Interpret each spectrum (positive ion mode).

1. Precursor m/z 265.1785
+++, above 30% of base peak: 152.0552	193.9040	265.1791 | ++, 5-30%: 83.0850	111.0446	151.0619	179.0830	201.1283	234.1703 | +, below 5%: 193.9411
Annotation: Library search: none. No confident formula. Low-mass fragments fit 111.0446 C6H7O2+, 83.0850 C6H11+. It comes off at 17.2 min.

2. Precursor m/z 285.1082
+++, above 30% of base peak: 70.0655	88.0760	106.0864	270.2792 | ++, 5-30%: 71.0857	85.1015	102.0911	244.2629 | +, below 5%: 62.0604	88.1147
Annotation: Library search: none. No confident formula. Low-mass fragments fit 106.0864 C4H12NO2+, 88.0760 C4H10NO+, 85.1015 C6H13+, 71.0857 C5H11+, 70.0655 C4H8N+. Commonly read as 70.0655 (proline immonium), though other structures fit. It comes off at 17.3 min.

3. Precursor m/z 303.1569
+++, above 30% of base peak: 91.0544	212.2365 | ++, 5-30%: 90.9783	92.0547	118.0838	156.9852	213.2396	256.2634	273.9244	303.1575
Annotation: Ion formula probably C16H24NaO4+. It comes off at 17.7 min.
Peaks:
- m/z 303.1575 C16H24NaO4+ precursor
- m/z 91.0544 C7H7+
- m/z 90.9783 C3NaO2+

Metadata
Organism: Homo sapiens
MS platform: 6540 Q-TOF LC/MS
This injection: time: 16 h; treatment: IL-12/IL-18 plus anti-CD3/CD28; material: MAIT cells (CD161+ TCR Va7.2+), intracellular extract
Data set: Metabolomics Workbench ST001653 - GNPS Mucosal-Associated-Invariant-T (MAIT) cells stimulated with IL-12/IL-12, anti-CD3/CD28 or both for 16 hours
Keywords: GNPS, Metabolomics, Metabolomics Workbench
